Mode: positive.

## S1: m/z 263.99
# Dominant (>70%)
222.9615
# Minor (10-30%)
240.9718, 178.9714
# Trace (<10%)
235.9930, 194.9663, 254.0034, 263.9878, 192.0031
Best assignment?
Reads as inorganic or metal-containing ion. It comes off at 8.3 min.

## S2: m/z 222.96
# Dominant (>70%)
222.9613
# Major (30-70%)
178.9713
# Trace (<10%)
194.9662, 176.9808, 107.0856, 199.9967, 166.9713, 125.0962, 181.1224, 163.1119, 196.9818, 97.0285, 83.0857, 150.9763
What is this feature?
No confident match or formula. It comes off at 8.3 min.

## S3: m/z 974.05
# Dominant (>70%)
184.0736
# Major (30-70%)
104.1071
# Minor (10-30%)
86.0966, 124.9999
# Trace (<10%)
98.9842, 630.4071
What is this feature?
By mass alone: 104.1071 C5H14NO+, 86.0966 C5H12N+. Commonly read as 104.1071 (choline), though other structures fit. It comes off at 8.3 min.

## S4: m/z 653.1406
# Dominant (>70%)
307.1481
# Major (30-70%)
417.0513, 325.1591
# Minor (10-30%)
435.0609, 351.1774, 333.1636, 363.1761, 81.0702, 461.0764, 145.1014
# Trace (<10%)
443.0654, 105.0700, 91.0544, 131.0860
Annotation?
By mass alone: 145.1014 C11H13+, 105.0700 C8H9+, 91.0544 C7H7+, 81.0702 C6H9+. It comes off at 8.3 min.

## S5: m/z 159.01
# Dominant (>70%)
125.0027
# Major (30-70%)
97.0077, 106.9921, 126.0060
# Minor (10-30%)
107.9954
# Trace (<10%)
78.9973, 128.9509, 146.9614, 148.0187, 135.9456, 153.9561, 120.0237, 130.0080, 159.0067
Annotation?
Likely calcium adduct ion: CaC6H5N3+. It comes off at 8.3 min.

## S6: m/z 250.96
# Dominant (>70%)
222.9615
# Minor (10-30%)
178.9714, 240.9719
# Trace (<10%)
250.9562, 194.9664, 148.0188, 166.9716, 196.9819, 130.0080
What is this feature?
Reads as inorganic or metal-containing ion. It comes off at 8.4 min.

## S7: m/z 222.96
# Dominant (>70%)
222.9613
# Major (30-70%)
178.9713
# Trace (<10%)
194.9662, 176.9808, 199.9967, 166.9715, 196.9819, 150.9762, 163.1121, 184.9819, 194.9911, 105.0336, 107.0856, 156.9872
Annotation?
Reads as inorganic or metal-containing ion. It comes off at 8.4 min.

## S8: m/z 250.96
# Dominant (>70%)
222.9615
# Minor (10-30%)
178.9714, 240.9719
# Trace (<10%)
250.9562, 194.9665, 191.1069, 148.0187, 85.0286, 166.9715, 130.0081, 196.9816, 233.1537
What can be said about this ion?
Reads as inorganic or metal-containing ion. It comes off at 8.5 min.

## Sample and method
Organism listed for the study: Pseudonitzschia
Acquired on: Q-Exactive
Extract: unfiltered
Setting: coastal seawater site
Material: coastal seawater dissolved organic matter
Project: Pseudonitzschia Metabolomes
Tags: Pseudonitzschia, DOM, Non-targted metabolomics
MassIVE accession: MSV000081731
